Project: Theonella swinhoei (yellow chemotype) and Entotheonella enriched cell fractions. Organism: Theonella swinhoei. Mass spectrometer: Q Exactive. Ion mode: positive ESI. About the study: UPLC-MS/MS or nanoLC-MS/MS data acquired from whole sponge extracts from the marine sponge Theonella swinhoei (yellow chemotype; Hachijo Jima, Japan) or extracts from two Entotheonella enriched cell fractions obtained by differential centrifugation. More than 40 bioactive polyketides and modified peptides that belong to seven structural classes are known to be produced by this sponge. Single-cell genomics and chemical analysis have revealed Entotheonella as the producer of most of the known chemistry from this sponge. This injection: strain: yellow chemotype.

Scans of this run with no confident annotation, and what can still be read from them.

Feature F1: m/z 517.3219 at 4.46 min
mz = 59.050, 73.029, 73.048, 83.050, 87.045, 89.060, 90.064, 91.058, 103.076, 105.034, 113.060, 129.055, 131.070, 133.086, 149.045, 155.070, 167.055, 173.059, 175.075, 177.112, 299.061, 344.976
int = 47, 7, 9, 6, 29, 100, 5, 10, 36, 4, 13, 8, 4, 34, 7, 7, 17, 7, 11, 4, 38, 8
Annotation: Likely formula C23H48O12 ([M+H]+, ion C23H49O12+). (p = 0.72).
Candidates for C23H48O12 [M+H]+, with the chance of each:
- COCCOCCOCCOCCOCCOCCOCCOCCOCCOCCOCCO, p=0.45
- none of these, p=0.55
Annotated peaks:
- 59.050 = C3H7O+
- 73.029 = C3H5O2+
- 83.050 = C5H7O+
- 87.045 = C4H7O2+
- 89.060 = C4H9O2+
- 103.076 = C5H11O2+
- 113.060 = C6H9O2+
- 129.055 = C6H9O3+
- 131.070 = C6H11O3+
- 149.045 = C5H9O5+
- 155.070 = C8H11O3+
- 167.055 = C5H11O6+
- 175.075 = C11H11O2+
- 177.112 = C8H17O4+

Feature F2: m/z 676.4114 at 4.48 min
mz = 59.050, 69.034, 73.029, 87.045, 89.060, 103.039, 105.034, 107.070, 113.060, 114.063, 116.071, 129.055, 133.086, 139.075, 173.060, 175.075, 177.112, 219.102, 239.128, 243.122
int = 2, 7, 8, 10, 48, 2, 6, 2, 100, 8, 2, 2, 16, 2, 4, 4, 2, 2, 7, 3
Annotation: Likely formula C30H58O15 ([M+NH4]+, ion C30H62NO15+). (p = 0.71).
Candidates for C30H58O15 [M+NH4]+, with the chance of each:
- C=C(C)C(=O)OCCOCCOCCOCCOCCOCCOCCOCCOCCOCCOCCOCCOCCO, p=0.59
- none of these, p=0.41
Annotated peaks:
- 69.034 = C4H5O+
- 73.029 = C3H5O2+
- 87.045 = C4H7O2+
- 89.060 = C4H9O2+
- 105.034 = C7H5O+
- 113.060 = C6H9O2+
- 175.075 = C11H11O2+
- 239.128 = C13H19O4+

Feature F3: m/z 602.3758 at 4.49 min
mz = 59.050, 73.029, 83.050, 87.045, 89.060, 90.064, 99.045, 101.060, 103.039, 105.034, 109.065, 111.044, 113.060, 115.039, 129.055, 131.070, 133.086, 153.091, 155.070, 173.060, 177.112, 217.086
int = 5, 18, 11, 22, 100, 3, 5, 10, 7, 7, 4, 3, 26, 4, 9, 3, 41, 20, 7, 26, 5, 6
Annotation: Small ions: 103.039 C4H7O3+, 89.060 C4H9O2+, 87.045 C4H7O2+, 73.029 C3H5O2+. Commonly read as 89.060 (polyethylene glycol unit), though other structures fit. No formula scored well. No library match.

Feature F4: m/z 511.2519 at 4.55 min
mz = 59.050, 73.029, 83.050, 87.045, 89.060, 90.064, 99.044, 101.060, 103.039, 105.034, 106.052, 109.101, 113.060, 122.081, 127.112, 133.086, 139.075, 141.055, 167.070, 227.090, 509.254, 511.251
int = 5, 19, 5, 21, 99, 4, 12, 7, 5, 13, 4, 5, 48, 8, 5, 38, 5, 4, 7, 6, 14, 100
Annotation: Likely formula C21H44O11 ([M+K]+, ion C21H44KO11+). This ion alone may not settle the call. (p = 0.83).
Annotated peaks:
- 59.050 = C3H7O+
- 73.029 = C3H5O2+
- 83.050 = C5H7O+
- 87.045 = C4H7O2+
- 89.060 = C4H9O2+
- 99.044 = C5H7O2+
- 101.060 = C5H9O2+
- 103.039 = C4H7O3+
- 105.034 = C7H5O+
- 109.101 = C8H13+
- 113.060 = C6H9O2+
- 127.112 = C8H15O+
- 139.075 = C8H11O2+
- 141.055 = C7H9O3+
- 167.070 = C9H11O3+
- 227.090 = C11H15O5+
- 511.251 = C21H44KO11+ precursor

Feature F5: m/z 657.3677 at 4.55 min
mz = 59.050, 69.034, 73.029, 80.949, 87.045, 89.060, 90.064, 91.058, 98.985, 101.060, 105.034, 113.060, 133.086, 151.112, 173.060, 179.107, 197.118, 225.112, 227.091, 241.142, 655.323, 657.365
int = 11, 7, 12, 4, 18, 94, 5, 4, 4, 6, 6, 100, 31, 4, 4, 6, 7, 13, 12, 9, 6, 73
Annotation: Tentatively HO-PEG14-OH, OCCOCCOCCOCCOCCOCCOCCOCCOCCOCCOCCOCCOCCOCCO (C28H58O15, [M+Na]+). This ion alone may not settle the call. (p = 0.57).
Annotated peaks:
- 59.050 = C3H7O+
- 69.034 = C4H5O+
- 73.029 = C3H5O2+
- 87.045 = C4H7O2+
- 89.060 = C4H9O2+
- 101.060 = C5H9O2+
- 105.034 = C7H5O+
- 113.060 = C6H9O2+
- 151.112 = C10H15O+
- 657.365 = C28H58NaO15+ precursor

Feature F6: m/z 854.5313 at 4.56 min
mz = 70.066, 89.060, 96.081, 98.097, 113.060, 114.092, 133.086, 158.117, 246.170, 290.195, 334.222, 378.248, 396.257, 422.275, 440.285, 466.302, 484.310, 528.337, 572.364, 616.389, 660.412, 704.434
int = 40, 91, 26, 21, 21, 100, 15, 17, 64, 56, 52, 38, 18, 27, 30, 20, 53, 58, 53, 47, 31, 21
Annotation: Small ions: 98.097 C6H12N+, 89.060 C4H9O2+, 70.066 C4H8N+. Commonly read as 89.060 (polyethylene glycol unit), 70.066 (proline immonium), though other structures fit. No formula scored well. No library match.

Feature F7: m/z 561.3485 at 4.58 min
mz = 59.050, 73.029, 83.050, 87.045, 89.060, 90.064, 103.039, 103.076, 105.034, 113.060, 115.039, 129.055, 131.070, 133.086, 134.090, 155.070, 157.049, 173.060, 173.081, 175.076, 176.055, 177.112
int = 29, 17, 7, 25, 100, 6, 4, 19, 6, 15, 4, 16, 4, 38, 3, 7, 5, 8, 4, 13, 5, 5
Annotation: Tentatively COCCOCCOCCOCCOCCOCCOCCOCCOCCOCCOCCOCCO (C25H52O13, [M+H]+). (p = 0.50).
Candidates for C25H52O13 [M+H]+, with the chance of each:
- COCCOCCOCCOCCOCCOCCOCCOCCOCCOCCOCCOCCO, p=0.50
- none of these, p=0.50
Annotated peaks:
- 59.050 = C3H7O+
- 73.029 = C3H5O2+
- 83.050 = C5H7O+
- 87.045 = C4H7O2+
- 89.060 = C4H9O2+
- 103.076 = C5H11O2+
- 105.034 = C7H5O+
- 113.060 = C6H9O2+
- 115.039 = C5H7O3+
- 129.055 = C6H9O3+
- 155.070 = C8H11O3+
- 157.049 = C7H9O4+
- 175.076 = C11H11O2+
- 177.112 = C8H17O4+

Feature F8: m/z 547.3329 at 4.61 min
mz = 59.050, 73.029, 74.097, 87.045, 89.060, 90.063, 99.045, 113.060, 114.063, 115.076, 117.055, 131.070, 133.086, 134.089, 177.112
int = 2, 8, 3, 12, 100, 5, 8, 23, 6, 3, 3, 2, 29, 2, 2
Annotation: [M+H]+ of C24H50O13, probably dodecaethylene glycol, OCCOCCOCCOCCOCCOCCOCCOCCOCCOCCOCCOCCO. A better scan would help confirm this. (p = 0.77).
Candidates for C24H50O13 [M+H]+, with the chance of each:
- dodecaethylene glycol, OCCOCCOCCOCCOCCOCCOCCOCCOCCOCCOCCOCCO, p=0.77
- none of these, p=0.23
Annotated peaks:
- 73.029 = C3H5O2+
- 87.045 = C4H7O2+
- 89.060 = C4H9O2+
- 99.045 = C5H7O2+
- 113.060 = C6H9O2+

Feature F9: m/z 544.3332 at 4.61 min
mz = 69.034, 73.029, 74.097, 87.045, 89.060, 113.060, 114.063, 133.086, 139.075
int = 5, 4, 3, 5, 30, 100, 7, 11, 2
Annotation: [M+NH4]+ of C24H46O12; a weak lead is C=C(C)C(=O)OCCOCCOCCOCCOCCOCCOCCOCCOCCOCCO or something close to it. (p = 0.50).
Candidates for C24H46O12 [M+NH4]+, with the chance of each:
- C=C(C)C(=O)OCCOCCOCCOCCOCCOCCOCCOCCOCCOCCO, p=0.41
- C#COCCOCCOCCOCCOCCOCCOCCOCCOCCOCCOCCO, p=0.07
- none of these, p=0.52
Annotated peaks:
- 69.034 = C4H5O+
- 87.045 = C4H7O2+
- 89.060 = C4H9O2+
- 113.060 = C6H9O2+

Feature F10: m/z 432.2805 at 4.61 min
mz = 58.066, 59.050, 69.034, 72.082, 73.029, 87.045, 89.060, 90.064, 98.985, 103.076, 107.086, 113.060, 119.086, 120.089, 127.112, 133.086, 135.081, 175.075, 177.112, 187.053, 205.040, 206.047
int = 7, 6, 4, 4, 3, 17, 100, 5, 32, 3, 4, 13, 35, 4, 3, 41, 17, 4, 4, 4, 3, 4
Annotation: [M+NH4]+ of C18H38O10; a weak lead is Nonaethylene glycol, OCCOCCOCCOCCOCCOCCOCCOCCOCCO or something close to it. (p = 0.55).
Candidates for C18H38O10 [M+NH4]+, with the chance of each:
- Nonaethylene glycol, OCCOCCOCCOCCOCCOCCOCCOCCOCCO, p=0.42
- none of these, p=0.58
Annotated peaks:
- 59.050 = C3H7O+
- 69.034 = C4H5O+
- 87.045 = C4H7O2+
- 89.060 = C4H9O2+
- 107.086 = C8H11+
- 113.060 = C6H9O2+
- 119.086 = C9H11+
- 135.081 = C9H11O+
- 177.112 = C8H17O4+

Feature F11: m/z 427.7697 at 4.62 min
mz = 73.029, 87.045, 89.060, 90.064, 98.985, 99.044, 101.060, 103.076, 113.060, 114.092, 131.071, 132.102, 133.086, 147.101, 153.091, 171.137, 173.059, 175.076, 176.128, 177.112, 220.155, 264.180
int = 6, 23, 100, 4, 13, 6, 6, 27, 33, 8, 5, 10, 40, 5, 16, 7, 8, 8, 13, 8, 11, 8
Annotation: Small ions: 89.060 C4H9O2+, 87.045 C4H7O2+, 73.029 C3H5O2+. Commonly read as 89.060 (polyethylene glycol unit), though other structures fit. No formula scored well. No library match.

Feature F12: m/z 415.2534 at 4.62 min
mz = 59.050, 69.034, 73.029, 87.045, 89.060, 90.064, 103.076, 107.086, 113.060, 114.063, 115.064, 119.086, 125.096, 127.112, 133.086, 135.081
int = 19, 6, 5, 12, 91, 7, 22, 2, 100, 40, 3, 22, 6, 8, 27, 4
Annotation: Ion formula probably C18H39O10+. (p = 0.58).
Candidates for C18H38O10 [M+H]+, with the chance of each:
- Nonaethylene glycol, OCCOCCOCCOCCOCCOCCOCCOCCOCCO, p=0.16
- none of these, p=0.84
Annotated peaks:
- 59.050 = C3H7O+
- 69.034 = C4H5O+
- 73.029 = C3H5O2+
- 87.045 = C4H7O2+
- 89.060 = C4H9O2+
- 103.076 = C5H11O2+
- 113.060 = C6H9O2+
- 119.086 = C9H11+
- 125.096 = C8H13O+
- 127.112 = C8H15O+

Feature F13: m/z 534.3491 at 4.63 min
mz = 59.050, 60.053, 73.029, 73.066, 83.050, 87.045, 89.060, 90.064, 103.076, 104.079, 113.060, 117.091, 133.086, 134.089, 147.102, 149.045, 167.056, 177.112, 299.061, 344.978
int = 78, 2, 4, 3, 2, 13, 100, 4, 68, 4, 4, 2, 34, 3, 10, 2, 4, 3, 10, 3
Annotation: [M+NH4]+ of C23H48O12, probably COCCOCCOCCOCCOCCOCCOCCOCCOCCOCCOCCO. Likely class: Organooxygen compounds. (p = 0.72).
Candidates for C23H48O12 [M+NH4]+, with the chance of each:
- COCCOCCOCCOCCOCCOCCOCCOCCOCCOCCOCCO, p=0.72
- none of these, p=0.28
Annotated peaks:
- 59.050 = C3H7O+
- 87.045 = C4H7O2+
- 89.060 = C4H9O2+
- 103.076 = C5H11O2+
- 113.060 = C6H9O2+
- 147.102 = C7H15O3+

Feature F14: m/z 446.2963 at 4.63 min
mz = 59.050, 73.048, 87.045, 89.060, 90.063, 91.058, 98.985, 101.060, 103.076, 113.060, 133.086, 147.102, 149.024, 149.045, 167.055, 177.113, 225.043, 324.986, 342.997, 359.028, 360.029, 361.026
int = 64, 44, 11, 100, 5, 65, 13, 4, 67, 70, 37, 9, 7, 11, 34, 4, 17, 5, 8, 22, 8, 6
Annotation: Tentatively nonaethylene glycol monomethyl ether, COCCOCCOCCOCCOCCOCCOCCOCCOCCO (C19H40O10, [M+NH4]+). (p = 0.61).
Candidates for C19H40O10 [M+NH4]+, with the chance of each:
- nonaethylene glycol monomethyl ether, COCCOCCOCCOCCOCCOCCOCCOCCOCCO, p=0.61
- none of these, p=0.39
Annotated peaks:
- 59.050 = C3H7O+
- 87.045 = C4H7O2+
- 89.060 = C4H9O2+
- 101.060 = C5H9O2+
- 103.076 = C5H11O2+
- 113.060 = C6H9O2+
- 147.102 = C7H15O3+
- 149.045 = C5H9O5+
- 167.055 = C5H11O6+
- 177.113 = C8H17O4+

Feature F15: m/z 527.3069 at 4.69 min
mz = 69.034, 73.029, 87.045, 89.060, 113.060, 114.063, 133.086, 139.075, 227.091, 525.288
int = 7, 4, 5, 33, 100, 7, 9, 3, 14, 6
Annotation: Likely formula C24H46O12 ([M+H]+, ion C24H47O12+). (p = 0.74).
Candidates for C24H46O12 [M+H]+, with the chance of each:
- C=C(C)C(=O)OCCOCCOCCOCCOCCOCCOCCOCCOCCOCCO, p=0.58
- none of these, p=0.42
Annotated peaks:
- 69.034 = C4H5O+
- 87.045 = C4H7O2+
- 89.060 = C4H9O2+
- 113.060 = C6H9O2+
- 227.091 = C11H15O5+

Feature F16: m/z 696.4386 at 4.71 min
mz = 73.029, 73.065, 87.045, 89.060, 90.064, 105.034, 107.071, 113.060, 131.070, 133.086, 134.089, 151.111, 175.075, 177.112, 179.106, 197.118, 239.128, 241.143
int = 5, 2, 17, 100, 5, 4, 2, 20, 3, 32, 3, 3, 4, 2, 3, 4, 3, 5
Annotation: [M+NH4]+ of C30H62O16, probably HO-PEG15-OH, OCCOCCOCCOCCOCCOCCOCCOCCOCCOCCOCCOCCOCCOCCOCCO. (p = 0.73).
Candidates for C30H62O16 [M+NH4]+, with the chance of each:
- HO-PEG15-OH, OCCOCCOCCOCCOCCOCCOCCOCCOCCOCCOCCOCCOCCOCCOCCO, p=0.73
- none of these, p=0.27
Annotated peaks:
- 73.029 = C3H5O2+
- 87.045 = C4H7O2+
- 89.060 = C4H9O2+
- 113.060 = C6H9O2+
- 175.075 = C11H11O2+
- 197.118 = C11H17O3+
- 241.143 = C13H21O4+

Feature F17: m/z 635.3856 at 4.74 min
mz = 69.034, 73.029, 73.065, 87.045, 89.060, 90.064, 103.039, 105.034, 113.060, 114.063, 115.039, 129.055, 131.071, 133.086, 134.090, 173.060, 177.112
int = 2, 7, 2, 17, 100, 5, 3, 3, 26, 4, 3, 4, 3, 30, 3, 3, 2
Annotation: [M+H]+ of C28H58O15, probably HO-PEG14-OH, OCCOCCOCCOCCOCCOCCOCCOCCOCCOCCOCCOCCOCCOCCO. A better scan would help confirm this. (p = 0.77).
Candidates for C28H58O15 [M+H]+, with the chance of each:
- HO-PEG14-OH, OCCOCCOCCOCCOCCOCCOCCOCCOCCOCCOCCOCCOCCOCCO, p=0.77
- none of these, p=0.23
Annotated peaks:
- 73.029 = C3H5O2+
- 87.045 = C4H7O2+
- 89.060 = C4H9O2+
- 113.060 = C6H9O2+

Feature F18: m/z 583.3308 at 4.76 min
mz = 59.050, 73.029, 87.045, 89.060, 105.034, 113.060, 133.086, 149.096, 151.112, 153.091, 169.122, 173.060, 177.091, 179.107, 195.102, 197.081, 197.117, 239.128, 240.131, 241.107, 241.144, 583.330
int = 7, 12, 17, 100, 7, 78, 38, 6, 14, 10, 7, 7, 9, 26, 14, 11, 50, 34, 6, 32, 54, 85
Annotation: Tentatively COCCOCCOCCOCCOCCOCCOCCOCCOCCOCCOCCOCCO (C25H52O13, [M+Na]+). This ion alone may not settle the call. (p = 0.68).
Annotated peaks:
- 59.050 = C3H7O+
- 73.029 = C3H5O2+
- 87.045 = C4H7O2+
- 89.060 = C4H9O2+
- 105.034 = C7H5O+
- 113.060 = C6H9O2+
- 149.096 = C10H13O+
- 151.112 = C10H15O+
- 583.330 = C25H52NaO13+ precursor

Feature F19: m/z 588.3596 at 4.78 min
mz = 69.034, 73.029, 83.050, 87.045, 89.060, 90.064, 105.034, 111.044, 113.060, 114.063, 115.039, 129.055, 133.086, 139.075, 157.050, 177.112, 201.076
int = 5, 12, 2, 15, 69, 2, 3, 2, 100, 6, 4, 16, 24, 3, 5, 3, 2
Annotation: Likely formula C26H50O13 ([M+NH4]+, ion C26H54NO13+). (p = 0.80).
Candidates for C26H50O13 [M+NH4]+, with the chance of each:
- C=C(C)C(=O)OCCOCCOCCOCCOCCOCCOCCOCCOCCOCCOCCO, p=0.60
- none of these, p=0.40
Annotated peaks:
- 69.034 = C4H5O+
- 73.029 = C3H5O2+
- 87.045 = C4H7O2+
- 89.060 = C4H9O2+
- 113.060 = C6H9O2+
- 129.055 = C6H9O3+
- 157.050 = C7H9O4+

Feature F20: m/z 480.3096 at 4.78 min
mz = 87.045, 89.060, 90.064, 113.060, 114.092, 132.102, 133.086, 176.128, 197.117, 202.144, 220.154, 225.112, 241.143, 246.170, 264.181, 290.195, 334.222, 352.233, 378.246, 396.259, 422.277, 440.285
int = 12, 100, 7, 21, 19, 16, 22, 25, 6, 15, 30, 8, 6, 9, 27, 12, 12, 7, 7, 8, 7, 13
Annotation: Small ions: 89.060 C4H9O2+, 87.045 C4H7O2+. Commonly read as 89.060 (polyethylene glycol unit), though other structures fit. No formula scored well. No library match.

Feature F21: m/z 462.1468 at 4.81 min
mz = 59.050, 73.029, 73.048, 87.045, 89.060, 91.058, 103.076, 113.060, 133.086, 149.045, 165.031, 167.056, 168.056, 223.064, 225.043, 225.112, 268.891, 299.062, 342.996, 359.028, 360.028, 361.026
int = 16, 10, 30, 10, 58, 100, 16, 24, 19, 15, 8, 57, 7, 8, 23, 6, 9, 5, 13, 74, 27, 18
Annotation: Reads as siloxane background ion. (p = 0.95)

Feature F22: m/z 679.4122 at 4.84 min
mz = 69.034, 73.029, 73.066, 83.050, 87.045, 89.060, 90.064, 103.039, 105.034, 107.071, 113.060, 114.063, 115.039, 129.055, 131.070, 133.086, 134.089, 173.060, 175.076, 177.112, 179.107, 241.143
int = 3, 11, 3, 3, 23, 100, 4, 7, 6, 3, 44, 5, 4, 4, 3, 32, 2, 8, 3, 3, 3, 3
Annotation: [M+H]+ of C30H62O16, probably HO-PEG15-OH, OCCOCCOCCOCCOCCOCCOCCOCCOCCOCCOCCOCCOCCOCCOCCO. A better scan would help confirm this. (p = 0.73).
Candidates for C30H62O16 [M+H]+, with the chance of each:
- HO-PEG15-OH, OCCOCCOCCOCCOCCOCCOCCOCCOCCOCCOCCOCCOCCOCCOCCO, p=0.73
- none of these, p=0.27
Annotated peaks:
- 73.029 = C3H5O2+
- 87.045 = C4H7O2+
- 89.060 = C4H9O2+
- 103.039 = C4H7O3+
- 105.034 = C7H5O+
- 113.060 = C6H9O2+
